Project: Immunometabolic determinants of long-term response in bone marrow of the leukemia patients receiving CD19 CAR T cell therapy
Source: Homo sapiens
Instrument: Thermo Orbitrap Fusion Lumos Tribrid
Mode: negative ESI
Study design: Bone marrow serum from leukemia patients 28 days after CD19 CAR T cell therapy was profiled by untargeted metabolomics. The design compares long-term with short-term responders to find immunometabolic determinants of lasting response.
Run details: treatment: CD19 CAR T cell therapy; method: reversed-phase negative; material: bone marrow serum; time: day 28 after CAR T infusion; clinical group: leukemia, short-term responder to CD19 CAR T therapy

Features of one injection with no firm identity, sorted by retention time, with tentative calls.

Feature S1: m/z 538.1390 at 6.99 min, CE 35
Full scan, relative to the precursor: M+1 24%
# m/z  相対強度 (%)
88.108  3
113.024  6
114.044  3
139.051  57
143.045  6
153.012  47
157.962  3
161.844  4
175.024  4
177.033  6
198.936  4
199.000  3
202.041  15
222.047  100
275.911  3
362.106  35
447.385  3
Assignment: Losses from the precursor: C6H8O6 to 362.106. No confident formula. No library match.

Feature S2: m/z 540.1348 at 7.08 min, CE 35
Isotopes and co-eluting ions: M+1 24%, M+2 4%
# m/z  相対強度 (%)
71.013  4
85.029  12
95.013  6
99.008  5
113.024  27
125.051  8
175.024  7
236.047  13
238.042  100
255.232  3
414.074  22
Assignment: No confident formula. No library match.

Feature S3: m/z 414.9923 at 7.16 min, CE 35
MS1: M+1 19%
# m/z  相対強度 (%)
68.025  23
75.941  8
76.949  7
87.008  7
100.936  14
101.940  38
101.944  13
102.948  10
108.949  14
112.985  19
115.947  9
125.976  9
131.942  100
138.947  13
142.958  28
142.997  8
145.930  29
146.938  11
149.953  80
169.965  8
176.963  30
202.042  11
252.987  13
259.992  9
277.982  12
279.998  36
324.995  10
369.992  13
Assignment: Reads as inorganic or metal-containing ion.

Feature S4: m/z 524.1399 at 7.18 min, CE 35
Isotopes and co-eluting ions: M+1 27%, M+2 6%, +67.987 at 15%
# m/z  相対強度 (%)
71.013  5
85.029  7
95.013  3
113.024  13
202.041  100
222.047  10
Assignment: No confident formula. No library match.

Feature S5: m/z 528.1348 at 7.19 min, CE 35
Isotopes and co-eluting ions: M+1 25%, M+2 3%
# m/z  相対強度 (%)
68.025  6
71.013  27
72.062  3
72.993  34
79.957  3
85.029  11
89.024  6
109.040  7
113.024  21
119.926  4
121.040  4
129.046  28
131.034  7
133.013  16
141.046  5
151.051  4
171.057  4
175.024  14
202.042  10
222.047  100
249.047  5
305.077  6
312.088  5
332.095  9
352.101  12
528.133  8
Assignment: Losses from the precursor: C6H8O6 to 352.101. No confident formula. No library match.

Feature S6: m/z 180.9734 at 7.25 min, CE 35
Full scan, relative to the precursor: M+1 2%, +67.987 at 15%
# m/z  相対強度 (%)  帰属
44.998  100  CHO2-
49.003  28
66.998  3
68.995  15  CF3-
90.904  4
92.919  23
92.993  50
94.993  3
112.985  6  C2F3O2- (CHNaO2 lost)
136.983  22  C2HF3NaO2- (CO2 lost)
Assignment: Tentative composition C3HF3NaO4-. This ion alone may not settle the call.

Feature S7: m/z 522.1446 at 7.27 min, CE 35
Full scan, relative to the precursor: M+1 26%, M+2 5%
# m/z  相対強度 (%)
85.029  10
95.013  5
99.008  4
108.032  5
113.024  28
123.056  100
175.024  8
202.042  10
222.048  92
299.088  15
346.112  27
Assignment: No confident formula. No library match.

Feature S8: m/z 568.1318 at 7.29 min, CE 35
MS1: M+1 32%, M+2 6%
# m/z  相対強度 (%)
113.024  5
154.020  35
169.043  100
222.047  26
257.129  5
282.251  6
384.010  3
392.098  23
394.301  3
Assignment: Losses from the precursor: C6H8O6 to 392.098. No confident formula. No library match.

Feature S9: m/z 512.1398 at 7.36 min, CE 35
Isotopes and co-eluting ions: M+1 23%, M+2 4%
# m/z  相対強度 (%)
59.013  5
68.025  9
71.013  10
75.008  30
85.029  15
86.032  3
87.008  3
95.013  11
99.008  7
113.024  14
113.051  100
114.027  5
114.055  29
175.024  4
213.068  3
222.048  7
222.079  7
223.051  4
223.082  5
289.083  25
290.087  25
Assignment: No confident formula. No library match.

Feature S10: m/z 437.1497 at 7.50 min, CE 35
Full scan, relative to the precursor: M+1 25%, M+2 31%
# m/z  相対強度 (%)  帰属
127.006  9  C5H4ClN2-
129.022  3
155.037  5  C7H8ClN2-
157.017  4
171.032  12  C7H8ClN2O-
173.048  100  C7H10ClN2O-
195.081  4  C14H11O-
203.058  21  C8H12ClN2O2-
437.149  5  C22H22ClN6O2- (precursor)
Assignment: [M-H]- of C22H23ClN6O2; a weak lead is CCCC(O)c1nc(Cl)c(CO)n1Cc1ccc(-c2ccccc2-c2nn[nH]n2)cc1 or something close to it.
Candidates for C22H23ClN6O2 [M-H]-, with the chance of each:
  0.34 CCCC(O)c1nc(Cl)c(CO)n1Cc1ccc(-c2ccccc2-c2nn[nH]n2)cc1
  0.09 CC(O)CCc1nc(Cl)c(CO)n1Cc1ccc(-c2ccccc2-c2nn[nH]n2)cc1
  0.57 something else

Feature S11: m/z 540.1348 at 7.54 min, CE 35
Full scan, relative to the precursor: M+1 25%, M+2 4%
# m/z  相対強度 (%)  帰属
71.013  6  C3H3O2-
75.008  4  C2H3O3-
85.029  29  C4H5O2-
95.013  15  C5H3O2-
99.008  10  C4H3O3-
103.003  4  C3H3O4-
113.024  68  C5H5O3-
117.019  3
141.046  100  C6H6FN2O-
175.024  21  C6H7O6-
202.041  10
222.047  44
255.232  20
317.078  29
Assignment: Tentative composition C22H21F3N5O8-. Class: Organooxygen compounds.

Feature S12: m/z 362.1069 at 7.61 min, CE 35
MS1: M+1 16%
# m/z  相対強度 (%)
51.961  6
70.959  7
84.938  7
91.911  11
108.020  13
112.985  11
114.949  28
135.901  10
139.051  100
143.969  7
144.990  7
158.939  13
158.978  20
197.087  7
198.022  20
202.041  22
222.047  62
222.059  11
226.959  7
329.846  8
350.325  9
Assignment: No confident formula. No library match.

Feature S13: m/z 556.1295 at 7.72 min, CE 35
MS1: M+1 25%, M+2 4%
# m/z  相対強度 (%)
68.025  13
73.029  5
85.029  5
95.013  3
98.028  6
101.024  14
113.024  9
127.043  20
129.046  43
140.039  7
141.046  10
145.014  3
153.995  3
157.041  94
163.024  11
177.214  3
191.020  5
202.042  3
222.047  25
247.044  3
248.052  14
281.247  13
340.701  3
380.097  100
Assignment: No confident formula. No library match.

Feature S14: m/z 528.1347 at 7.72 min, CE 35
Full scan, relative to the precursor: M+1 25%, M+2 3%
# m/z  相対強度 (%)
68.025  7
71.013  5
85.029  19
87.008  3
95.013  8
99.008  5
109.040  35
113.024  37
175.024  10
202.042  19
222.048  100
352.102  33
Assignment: No confident formula. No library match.

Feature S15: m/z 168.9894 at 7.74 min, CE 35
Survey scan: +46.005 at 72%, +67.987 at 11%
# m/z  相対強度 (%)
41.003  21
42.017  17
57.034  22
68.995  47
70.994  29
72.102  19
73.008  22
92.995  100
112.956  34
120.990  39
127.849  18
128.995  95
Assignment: Tentative composition C3F7-. Much of the strong signal is not assigned to this ion.

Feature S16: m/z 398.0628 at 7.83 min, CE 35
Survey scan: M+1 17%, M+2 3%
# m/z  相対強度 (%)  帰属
114.022  17
115.025  9
182.029  100  C5H9FNO3S-
183.032  66
Assignment: [M-H]- of C16H15F2N3O5S; best candidate, uncertain: COc1ccnc(CS(=O)(=O)c2nc3ccc(OC(F)F)cc3[nH]2)c1OC.
Candidates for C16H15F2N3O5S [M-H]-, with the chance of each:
  0.60 COc1ccnc(CS(=O)(=O)c2nc3ccc(OC(F)F)cc3[nH]2)c1OC
  0.06 COc1cc[n+]([O-])c(CS(=O)c2nc3ccc(OC(F)F)cc3[nH]2)c1OC
  0.34 something else

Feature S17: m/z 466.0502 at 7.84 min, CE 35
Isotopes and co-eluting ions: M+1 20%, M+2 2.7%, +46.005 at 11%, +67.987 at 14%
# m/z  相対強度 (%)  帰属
114.022  5
182.029  100
245.990  3
398.062  15  C16H14F2N3O5S- (CHNaO2 lost)
Assignment: Likely COc1ccnc(CS(=O)(=O)c2nc3ccc(OC(F)F)cc3[nH]2)c1OC (C16H15F2N3O5S, [M-H+HCOONa]-). Class: Benzimidazoles. This ion alone may not settle the call.

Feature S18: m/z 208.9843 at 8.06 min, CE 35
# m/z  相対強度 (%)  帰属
44.998  24
52.003  3
62.988  5
68.995  7  CF3-
78.959  5
92.995  100  C3F3-
104.995  19  C4F3-
104.999  4
118.006  4
118.992  4
125.002  6
140.995  5
142.992  8  C4F5- (CF2O lost)
145.007  4
158.889  3
171.939  4
Assignment: C5F7O-; most likely C5HF7O as [M-H]-. No structure assigned. The spectrum may be mixed.

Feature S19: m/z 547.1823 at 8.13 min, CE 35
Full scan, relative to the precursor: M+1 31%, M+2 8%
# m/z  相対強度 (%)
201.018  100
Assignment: Tentative composition C27H31O12-.
